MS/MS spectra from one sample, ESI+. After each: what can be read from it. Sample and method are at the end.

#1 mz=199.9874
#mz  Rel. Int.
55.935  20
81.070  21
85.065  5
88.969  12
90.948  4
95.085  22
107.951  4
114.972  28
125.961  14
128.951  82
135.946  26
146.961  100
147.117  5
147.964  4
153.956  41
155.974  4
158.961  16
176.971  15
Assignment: Reads as inorganic or metal-containing ion. Observed at 9.9 min.

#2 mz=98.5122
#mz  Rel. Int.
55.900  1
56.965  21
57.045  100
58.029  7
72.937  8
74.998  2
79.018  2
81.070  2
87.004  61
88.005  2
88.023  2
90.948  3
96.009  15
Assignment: Formula: undetermined. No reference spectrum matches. Observed at 9.9 min.

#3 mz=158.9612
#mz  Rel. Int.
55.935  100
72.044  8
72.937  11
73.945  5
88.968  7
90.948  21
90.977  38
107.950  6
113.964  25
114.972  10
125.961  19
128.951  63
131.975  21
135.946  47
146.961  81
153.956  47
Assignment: Reads as inorganic or metal-containing ion. Observed at 10.0 min.

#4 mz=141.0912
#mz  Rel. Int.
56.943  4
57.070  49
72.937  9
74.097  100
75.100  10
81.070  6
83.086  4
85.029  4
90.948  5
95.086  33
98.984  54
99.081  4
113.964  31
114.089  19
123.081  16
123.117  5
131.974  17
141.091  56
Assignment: Precursor loses H2O to 123.081, CH2O2 to 95.086. C8H13O2+; most likely C8H12O2 as [M+H]+. No structure assigned. Observed at 10.0 min.

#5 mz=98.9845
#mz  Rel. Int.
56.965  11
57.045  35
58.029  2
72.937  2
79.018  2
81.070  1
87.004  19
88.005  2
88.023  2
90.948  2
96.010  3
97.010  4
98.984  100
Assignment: Best ion formula, uncertain: C2H4KO2+. This spectrum alone may not be enough to confirm it. Observed at 10.0 min.

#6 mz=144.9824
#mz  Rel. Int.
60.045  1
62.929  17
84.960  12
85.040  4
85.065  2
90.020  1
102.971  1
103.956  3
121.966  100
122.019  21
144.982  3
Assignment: Reads as inorganic or metal-containing ion. Observed at 10.0 min.

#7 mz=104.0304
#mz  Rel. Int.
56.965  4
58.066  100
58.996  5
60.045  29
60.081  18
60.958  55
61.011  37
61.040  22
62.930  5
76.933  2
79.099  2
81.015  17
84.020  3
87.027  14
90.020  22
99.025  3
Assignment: Formula: undetermined. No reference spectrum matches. Observed at 10.1 min.

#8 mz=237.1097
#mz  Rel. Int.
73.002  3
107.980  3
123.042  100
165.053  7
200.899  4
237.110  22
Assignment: Best ion formula, uncertain: C11H18NaO4+. Observed at 10.1 min.

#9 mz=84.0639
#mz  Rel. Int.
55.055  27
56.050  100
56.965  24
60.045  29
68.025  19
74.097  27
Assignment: Formula: undetermined. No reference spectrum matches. Observed at 10.1 min.

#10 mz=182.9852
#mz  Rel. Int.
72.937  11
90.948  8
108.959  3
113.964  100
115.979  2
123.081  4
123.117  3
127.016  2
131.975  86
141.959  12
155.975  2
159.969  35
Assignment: Reads as inorganic or metal-containing ion. Observed at 10.1 min.

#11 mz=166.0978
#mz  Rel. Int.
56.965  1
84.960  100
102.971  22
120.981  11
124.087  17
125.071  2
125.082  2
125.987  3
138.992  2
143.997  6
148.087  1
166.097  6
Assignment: Precursor loses C2H2O to 124.087. Best ion formula, uncertain: C8H12N3O+. This spectrum alone may not be enough to confirm it. Much of the strong signal is not assigned to this ion. Observed at 10.1 min.

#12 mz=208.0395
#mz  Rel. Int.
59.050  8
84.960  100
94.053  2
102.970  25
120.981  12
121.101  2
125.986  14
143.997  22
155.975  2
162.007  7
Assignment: Likely calcium adduct ion: CaC7H10N3O2+. Observed at 10.2 min.

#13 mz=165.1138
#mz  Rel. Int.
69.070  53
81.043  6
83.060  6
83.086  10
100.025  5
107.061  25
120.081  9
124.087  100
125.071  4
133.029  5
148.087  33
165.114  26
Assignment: Precursor loses NH3 to 148.087. Ion formula C8H13N4+; adduct and structure open. This scan alone may not settle the call. Observed at 10.2 min.

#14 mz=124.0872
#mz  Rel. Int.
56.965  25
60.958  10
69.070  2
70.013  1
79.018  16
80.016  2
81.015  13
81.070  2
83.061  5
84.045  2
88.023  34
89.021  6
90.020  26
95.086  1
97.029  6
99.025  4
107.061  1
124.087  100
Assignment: Ion formula C6H10N3+; adduct and structure open. Possibly formed in the source. Much of the strong signal is not assigned to this ion. Observed at 10.2 min.

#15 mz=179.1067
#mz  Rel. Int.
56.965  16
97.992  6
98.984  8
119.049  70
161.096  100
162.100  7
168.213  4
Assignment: Precursor loses H2O to 161.096. C11H15O2+; most likely C11H14O2 as [M+H]+. No structure assigned. Observed at 10.2 min.

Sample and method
This injection: run type: pooled QC; method: positive mode, data-dependent MS2, Q Exactive
Study: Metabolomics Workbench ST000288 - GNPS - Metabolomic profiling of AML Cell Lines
Keywords: Metabolomics Workbench, ST000288, In vitro study
Repository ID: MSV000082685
